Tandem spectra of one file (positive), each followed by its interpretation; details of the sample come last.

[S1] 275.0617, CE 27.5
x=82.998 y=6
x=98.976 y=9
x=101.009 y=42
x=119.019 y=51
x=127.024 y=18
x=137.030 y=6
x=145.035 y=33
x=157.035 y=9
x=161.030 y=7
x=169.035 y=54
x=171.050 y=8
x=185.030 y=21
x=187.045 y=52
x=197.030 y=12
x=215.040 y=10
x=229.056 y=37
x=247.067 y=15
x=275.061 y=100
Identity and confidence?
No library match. No confident formula. Precursor loses CO to 247.067, CH2O2 to 229.056, C2H4O2 to 215.040.

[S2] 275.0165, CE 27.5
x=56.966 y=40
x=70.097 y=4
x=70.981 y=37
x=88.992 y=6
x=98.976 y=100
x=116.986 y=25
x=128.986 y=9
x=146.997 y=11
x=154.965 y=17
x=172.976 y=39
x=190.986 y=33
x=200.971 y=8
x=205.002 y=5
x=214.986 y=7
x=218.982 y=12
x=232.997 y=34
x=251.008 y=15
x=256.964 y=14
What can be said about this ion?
Reads as calcium adduct ion (CaC4H13NO10+).

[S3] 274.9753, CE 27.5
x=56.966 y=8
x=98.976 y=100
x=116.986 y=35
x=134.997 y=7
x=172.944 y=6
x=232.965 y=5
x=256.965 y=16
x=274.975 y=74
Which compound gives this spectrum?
Likely inorganic or metal-containing ion.

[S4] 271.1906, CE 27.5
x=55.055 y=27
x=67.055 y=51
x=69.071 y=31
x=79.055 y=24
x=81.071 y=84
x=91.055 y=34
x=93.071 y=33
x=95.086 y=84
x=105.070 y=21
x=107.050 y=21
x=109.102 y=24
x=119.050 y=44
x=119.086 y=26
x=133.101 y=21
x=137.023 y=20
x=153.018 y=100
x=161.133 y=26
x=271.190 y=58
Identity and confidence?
The ion is C15H27O4+.
Peak assignments: 271.190 C15H27O4+ (precursor); 161.133 C12H17+; 133.101 C10H13+; 119.086 C9H11+; 119.050 C8H7O+; 109.102 C8H13+; 107.050 C7H7O+; 105.070 C8H9+; 95.086 C7H11+; 93.071 C7H9+; 91.055 C7H7+; 81.071 C6H9+; 79.055 C6H7+; 69.071 C5H9+; 67.055 C5H7+; 55.055 C4H7+

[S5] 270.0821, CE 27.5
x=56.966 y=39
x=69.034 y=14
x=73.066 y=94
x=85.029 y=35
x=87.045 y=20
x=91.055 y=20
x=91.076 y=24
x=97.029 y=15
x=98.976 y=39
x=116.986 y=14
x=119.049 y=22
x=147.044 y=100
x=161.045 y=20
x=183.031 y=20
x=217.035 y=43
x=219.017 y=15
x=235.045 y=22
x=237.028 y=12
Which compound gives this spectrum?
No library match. No confident formula. Precursor loses H2O + NH3 to 235.045. By mass alone: 161.045 C6H9O5+, 91.076 C4H11O2+, 91.055 C7H7+. Commonly read as 91.055 (benzyl or tropylium), though other structures fit.

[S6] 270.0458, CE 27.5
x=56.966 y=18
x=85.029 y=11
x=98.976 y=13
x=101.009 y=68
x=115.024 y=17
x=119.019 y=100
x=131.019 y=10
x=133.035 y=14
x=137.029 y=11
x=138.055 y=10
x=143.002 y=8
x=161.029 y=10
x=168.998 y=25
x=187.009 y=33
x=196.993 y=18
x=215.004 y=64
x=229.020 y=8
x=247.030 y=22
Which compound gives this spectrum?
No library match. No confident formula.

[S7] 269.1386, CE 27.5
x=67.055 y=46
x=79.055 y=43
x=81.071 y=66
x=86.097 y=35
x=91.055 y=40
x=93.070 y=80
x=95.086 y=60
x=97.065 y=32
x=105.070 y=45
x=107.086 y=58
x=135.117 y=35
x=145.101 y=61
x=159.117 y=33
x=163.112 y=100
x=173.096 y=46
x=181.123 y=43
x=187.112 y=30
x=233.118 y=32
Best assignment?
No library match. No confident formula. Precursor loses 2 H2O to 233.118, C6H10O5 to 107.086. By mass alone: 163.112 C11H15O+, 159.117 C12H15+, 145.101 C11H13+, 135.117 C10H15+, 107.086 C8H11+, 105.070 C8H9+, 97.065 C6H9O+, 95.086 C7H11+, 93.070 C7H9+.

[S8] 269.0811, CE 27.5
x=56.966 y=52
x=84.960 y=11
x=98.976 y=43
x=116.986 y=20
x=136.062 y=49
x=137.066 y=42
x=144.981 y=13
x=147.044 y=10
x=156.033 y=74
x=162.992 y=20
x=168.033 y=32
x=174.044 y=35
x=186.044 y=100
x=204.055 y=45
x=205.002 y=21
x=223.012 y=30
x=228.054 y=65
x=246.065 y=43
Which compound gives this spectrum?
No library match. No confident formula. By mass alone: 136.062 C5H6N5+. Commonly read as 136.062 (protonated adenine), though other structures fit.

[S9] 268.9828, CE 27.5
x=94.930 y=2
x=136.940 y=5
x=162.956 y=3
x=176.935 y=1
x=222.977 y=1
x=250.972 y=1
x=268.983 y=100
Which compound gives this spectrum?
Likely inorganic or metal-containing ion.

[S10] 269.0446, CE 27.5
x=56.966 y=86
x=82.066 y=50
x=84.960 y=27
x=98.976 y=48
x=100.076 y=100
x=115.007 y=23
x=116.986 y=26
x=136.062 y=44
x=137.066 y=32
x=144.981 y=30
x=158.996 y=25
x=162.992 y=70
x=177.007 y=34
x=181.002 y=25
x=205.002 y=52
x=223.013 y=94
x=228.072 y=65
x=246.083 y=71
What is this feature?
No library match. No confident formula. By mass alone: 136.062 C5H6N5+, 100.076 C5H10NO+. Commonly read as 136.062 (protonated adenine), though other structures fit.

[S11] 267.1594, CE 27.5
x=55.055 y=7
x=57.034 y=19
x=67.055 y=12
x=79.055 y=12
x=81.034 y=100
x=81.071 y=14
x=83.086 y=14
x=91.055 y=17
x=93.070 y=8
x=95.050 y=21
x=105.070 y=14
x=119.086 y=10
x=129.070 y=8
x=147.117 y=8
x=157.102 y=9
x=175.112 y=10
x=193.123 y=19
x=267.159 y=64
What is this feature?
C15H23O4+; most likely C15H22O4 as [M+H]+. No structure assigned.
Ranked candidates for C15H22O4 [M+H]+: 0.14 O=C(CCCCCCCc1ccco1)OCC1CO1 (in silico); 0.86 something else
Peak assignments: 267.159 C15H23O4+ (precursor); 193.123 C12H17O2+ (loss of C3H6O2); 175.112 C12H15O+ (loss of C3H8O3); 157.102 C12H13+; 147.117 C11H15+; 129.070 C10H9+; 119.086 C9H11+; 105.070 C8H9+; 95.050 C6H7O+; 93.070 C7H9+; 91.055 C7H7+; 83.086 C6H11+; 81.071 C6H9+; 81.034 C5H5O+; 79.055 C6H7+; 67.055 C5H7+; 57.034 C3H5O+; 55.055 C4H7+

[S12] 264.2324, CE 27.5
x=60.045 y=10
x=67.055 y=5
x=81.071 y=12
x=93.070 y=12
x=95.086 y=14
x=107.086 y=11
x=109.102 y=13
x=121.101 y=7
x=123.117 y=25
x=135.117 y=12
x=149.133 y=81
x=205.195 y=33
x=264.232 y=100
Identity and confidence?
C17H30NO+; most likely C17H29NO as [M+H]+. No structure assigned. Likely class: Prenol lipids.
Ranked candidates for C17H29NO [M+H]+: 0.06 CC(=O)NC12CCCC(C)(CCC3C1CC3(C)C)C2; 0.04 CC(=O)NC1CC(C)(C)C2CCC3(C)CCCC12C3; 0.90 something else
Peak assignments: 264.232 C17H30NO+ (precursor); 205.195 C15H25+ (loss of C2H5NO); 149.133 C11H17+; 135.117 C10H15+; 123.117 C9H15+; 121.101 C9H13+; 109.102 C8H13+; 107.086 C8H11+; 95.086 C7H11+; 93.070 C7H9+; 81.071 C6H9+; 67.055 C5H7+; 60.045 C2H6NO+

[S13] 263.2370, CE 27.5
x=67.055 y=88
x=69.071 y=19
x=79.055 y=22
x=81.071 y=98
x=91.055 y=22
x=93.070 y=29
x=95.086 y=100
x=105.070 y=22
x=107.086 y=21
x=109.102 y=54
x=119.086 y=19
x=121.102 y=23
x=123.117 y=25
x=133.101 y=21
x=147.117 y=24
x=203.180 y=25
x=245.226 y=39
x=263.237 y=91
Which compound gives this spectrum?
The ion is C18H31O+. Likely class: Fatty Acyls.
Peak assignments: 263.237 C18H31O+ (precursor); 245.226 C18H29+ (loss of H2O); 203.180 C15H23+ (loss of C3H8O); 147.117 C11H15+; 133.101 C10H13+; 123.117 C9H15+; 121.102 C9H13+; 119.086 C9H11+; 109.102 C8H13+; 107.086 C8H11+; 105.070 C8H9+; 95.086 C7H11+; 93.070 C7H9+; 91.055 C7H7+; 81.071 C6H9+; 79.055 C6H7+; 69.071 C5H9+; 67.055 C5H7+

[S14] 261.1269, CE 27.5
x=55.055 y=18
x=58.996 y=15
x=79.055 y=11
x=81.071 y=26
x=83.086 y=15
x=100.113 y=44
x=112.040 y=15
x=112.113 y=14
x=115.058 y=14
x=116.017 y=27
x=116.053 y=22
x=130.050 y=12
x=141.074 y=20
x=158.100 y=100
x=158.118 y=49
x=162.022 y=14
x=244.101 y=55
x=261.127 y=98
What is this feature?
[M+H]+ of C11H20N2O3S; a weak lead is 2-[(2-pentyl-1,3-thiazolidine-4-carbonyl)amino]acetic acid, CCCCCC1NC(C(=O)NCC(=O)O)CS1 or something close to it. Likely class: Carboxylic acids and derivatives.
Ranked candidates for C11H20N2O3S [M+H]+: 0.65 2-[(2-pentyl-1,3-thiazolidine-4-carbonyl)amino]acetic acid, CCCCCC1NC(C(=O)NCC(=O)O)CS1; 0.35 something else
Peak assignments: 261.127 C11H21N2O3S+ (precursor); 244.101 C11H18NO3S+ (loss of NH3); 162.022 C5H8NO3S+ (loss of C6H13N); 158.118 C8H16NO2+; 158.100 C8H16NS+; 141.074 C8H13S+; 130.050 C5H8NO3+; 116.053 C5H10NS+; 116.017 C4H6NOS+; 115.058 C6H11S+; 112.113 C7H14N+; 112.040 C5H6NO2+; 100.113 C6H14N+; 83.086 C6H11+; 81.071 C6H9+; 79.055 C6H7+; 58.996 C2H3S+; 55.055 C4H7+

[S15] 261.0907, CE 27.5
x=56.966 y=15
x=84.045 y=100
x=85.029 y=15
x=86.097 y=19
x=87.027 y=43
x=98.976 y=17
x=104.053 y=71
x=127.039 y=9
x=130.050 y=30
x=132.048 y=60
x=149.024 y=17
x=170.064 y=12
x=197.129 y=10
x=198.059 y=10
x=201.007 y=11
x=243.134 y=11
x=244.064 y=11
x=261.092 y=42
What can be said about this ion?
C10H17N2O4S+; most likely C10H16N2O4S as [M+H]+. No structure assigned. Likely class: Carboxylic acids and derivatives.
Peak assignments: 261.092 C10H17N2O4S+ (precursor); 244.064 C10H14NO4S+ (loss of NH3); 198.059 C9H12NO2S+ (loss of CH5NO2); 197.129 C10H17N2O2+ (loss of O2S); 170.064 C8H12NOS+ (loss of C2H5NO3); 149.024 C8H5O3+; 132.048 C5H10NOS+; 130.050 C5H8NO3+; 127.039 C6H7O3+; 104.053 C4H10NS+; 87.027 C4H7S+; 86.097 C5H12N+; 85.029 C4H5O2+; 84.045 C4H6NO+

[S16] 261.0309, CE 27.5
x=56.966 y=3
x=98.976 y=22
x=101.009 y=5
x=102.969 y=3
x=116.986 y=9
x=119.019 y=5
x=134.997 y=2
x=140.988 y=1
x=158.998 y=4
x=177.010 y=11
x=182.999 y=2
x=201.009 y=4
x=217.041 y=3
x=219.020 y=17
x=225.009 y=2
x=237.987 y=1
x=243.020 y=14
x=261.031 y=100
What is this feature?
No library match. No confident formula. Precursor loses H2O to 243.020, C2H2O to 219.020, CO2 to 217.041, C2H4O2 to 201.009.

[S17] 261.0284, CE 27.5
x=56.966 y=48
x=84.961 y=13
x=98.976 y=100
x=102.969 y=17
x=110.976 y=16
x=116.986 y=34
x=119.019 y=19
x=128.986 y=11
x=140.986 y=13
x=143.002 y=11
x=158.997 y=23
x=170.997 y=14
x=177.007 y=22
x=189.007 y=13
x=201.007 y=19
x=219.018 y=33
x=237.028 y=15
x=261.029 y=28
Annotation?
Reads as calcium adduct ion (CaC8H13O7+).

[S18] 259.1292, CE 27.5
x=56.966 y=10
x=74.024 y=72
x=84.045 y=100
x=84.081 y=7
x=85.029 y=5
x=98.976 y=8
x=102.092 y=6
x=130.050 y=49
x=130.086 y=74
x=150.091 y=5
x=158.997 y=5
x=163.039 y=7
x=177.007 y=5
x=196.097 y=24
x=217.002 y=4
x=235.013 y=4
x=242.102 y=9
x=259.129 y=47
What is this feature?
C11H19N2O5+; most likely C11H18N2O5 as [M+H]+. No structure assigned. Likely class: Carboxylic acids and derivatives.
Ranked candidates for C11H18N2O5 [M+H]+: 0.12 C=C(C)CC(NC(=O)CCC(N)C(=O)O)C(=O)O (in silico); 0.88 something else
Peak assignments: 259.129 C11H19N2O5+ (precursor); 242.102 C11H16NO5+ (loss of NH3); 196.097 C10H14NO3+ (loss of CH5NO2); 163.039 C9H7O3+ (loss of C2H12N2O2); 150.091 C9H12NO+; 130.086 C6H12NO2+; 130.050 C5H8NO3+; 102.092 C5H12NO+; 85.029 C4H5O2+; 84.081 C5H10N+; 84.045 C4H6NO+; 74.024 C2H4NO2+

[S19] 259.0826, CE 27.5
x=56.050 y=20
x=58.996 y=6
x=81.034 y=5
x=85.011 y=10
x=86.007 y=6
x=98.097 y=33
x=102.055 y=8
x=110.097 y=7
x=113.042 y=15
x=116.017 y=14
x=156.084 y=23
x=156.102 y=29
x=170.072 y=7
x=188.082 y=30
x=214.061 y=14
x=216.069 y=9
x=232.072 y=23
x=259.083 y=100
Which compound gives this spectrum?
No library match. No confident formula. Precursor loses HCN to 232.072, CH3NO to 214.061. By mass alone: 170.072 C10H8N3+, 156.102 C8H14NO2+, 102.055 C4H8NO2+.

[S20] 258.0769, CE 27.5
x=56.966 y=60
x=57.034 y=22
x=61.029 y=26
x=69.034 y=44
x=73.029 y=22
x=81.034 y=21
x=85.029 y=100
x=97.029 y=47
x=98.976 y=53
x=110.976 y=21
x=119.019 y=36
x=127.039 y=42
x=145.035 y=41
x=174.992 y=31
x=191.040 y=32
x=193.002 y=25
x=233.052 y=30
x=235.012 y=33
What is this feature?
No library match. No confident formula. By mass alone: 97.029 C5H5O2+.

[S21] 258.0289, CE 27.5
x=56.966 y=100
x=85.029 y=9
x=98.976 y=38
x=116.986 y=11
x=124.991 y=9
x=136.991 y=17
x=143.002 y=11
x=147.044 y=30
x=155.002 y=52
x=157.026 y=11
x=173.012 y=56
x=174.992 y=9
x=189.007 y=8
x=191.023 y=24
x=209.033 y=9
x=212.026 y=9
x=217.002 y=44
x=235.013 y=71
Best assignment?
Reads as calcium adduct ion (CaC8H12NO6+).

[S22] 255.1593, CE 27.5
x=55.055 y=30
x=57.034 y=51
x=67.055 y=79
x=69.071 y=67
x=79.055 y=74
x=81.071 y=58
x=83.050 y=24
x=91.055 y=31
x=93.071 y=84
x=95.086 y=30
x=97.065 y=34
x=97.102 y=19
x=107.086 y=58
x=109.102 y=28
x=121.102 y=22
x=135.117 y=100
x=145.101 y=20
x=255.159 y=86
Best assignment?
C14H23O4+; most likely C14H22O4 as [M+H]+. No structure assigned.
Peak assignments: 255.159 C14H23O4+ (precursor); 145.101 C11H13+; 135.117 C10H15+; 121.102 C9H13+; 109.102 C8H13+; 107.086 C8H11+; 97.102 C7H13+; 97.065 C6H9O+; 95.086 C7H11+; 93.071 C7H9+; 91.055 C7H7+; 83.050 C5H7O+; 81.071 C6H9+; 79.055 C6H7+; 69.071 C5H9+; 67.055 C5H7+; 57.034 C3H5O+; 55.055 C4H7+

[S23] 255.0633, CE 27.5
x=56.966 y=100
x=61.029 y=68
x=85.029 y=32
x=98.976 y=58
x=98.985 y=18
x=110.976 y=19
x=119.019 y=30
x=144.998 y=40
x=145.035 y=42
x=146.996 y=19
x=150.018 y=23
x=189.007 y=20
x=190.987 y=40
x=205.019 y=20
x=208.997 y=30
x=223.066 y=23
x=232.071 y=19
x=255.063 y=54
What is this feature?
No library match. No confident formula. By mass alone: 85.029 C4H5O2+.

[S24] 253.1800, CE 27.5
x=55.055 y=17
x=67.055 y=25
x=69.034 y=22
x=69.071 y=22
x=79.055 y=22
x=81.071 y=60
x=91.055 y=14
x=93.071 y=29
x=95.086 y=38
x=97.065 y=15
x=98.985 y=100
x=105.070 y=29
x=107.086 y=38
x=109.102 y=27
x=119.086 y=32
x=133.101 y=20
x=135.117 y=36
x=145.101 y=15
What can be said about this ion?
The ion is C15H25O3+.
Peak assignments: 135.117 C10H15+; 133.101 C10H13+; 119.086 C9H11+; 109.102 C8H13+; 107.086 C8H11+; 105.070 C8H9+; 97.065 C6H9O+; 95.086 C7H11+; 93.071 C7H9+; 91.055 C7H7+; 81.071 C6H9+; 79.055 C6H7+; 69.071 C5H9+; 69.034 C4H5O+; 67.055 C5H7+; 55.055 C4H7+

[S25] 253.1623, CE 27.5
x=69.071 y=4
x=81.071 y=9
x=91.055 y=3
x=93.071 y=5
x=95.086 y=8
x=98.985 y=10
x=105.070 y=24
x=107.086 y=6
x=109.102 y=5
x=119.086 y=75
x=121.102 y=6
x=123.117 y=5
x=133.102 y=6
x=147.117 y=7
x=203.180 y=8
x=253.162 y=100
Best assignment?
Tentative composition C15H25OS+.
Peak assignments: 253.162 C15H25OS+ (precursor); 203.180 C15H23+ (loss of H2OS); 147.117 C11H15+; 133.102 C10H13+; 123.117 C9H15+; 121.102 C9H13+; 119.086 C9H11+; 109.102 C8H13+; 107.086 C8H11+; 105.070 C8H9+; 95.086 C7H11+; 93.071 C7H9+; 91.055 C7H7+; 81.071 C6H9+; 69.071 C5H9+

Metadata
Organism listed for the study: Biancaea decapetala
Instrument: Q Exactive
Project: Reference metabolome of Biancaea decapetala, several tissues, redundant spectra removed
